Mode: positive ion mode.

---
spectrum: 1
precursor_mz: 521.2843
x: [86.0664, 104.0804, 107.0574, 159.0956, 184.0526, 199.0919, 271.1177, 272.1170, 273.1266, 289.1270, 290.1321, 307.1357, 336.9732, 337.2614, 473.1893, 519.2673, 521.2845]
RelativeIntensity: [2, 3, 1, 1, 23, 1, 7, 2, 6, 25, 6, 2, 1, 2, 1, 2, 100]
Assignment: Tentative formulas, best first: C25H42N2NaO8+, score 0.19. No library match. RT 313 s.

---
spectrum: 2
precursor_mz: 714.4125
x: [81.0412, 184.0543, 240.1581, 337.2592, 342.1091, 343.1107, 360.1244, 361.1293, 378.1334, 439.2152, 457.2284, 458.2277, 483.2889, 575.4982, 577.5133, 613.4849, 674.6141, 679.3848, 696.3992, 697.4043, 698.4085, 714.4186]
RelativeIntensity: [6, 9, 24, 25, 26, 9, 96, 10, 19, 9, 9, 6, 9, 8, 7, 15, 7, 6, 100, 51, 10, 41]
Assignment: Mass differences fit H2O to 696.3992. No confident formula. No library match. RT 364 s.

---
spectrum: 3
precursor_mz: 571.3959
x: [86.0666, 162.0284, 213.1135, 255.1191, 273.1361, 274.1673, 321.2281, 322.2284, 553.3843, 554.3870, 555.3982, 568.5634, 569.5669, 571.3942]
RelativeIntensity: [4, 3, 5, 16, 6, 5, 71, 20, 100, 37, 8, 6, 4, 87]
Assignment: Mass differences fit H2O to 553.3843. Tentative formulas, best first: C34H55N2O3S+, score 0.14. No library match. RT 395 s.

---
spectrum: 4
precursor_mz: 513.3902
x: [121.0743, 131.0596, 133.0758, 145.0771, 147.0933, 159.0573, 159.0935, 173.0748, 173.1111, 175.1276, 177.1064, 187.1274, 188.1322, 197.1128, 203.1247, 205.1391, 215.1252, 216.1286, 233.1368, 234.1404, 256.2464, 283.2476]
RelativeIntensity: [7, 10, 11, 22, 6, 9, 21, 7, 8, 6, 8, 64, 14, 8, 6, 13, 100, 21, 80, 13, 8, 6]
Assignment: By mass alone: 133.0758 C8H9N2+, 131.0596 C8H7N2+. No confident formula. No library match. RT 396 s.

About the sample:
Species: Lactarius luculentus var. laetus
MS platform: impact HD
Extract: methanol
Material: mushroom fruiting body tissue
Setting: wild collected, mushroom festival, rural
Title: Mount Pisgah Mushrooms 2019 Samples
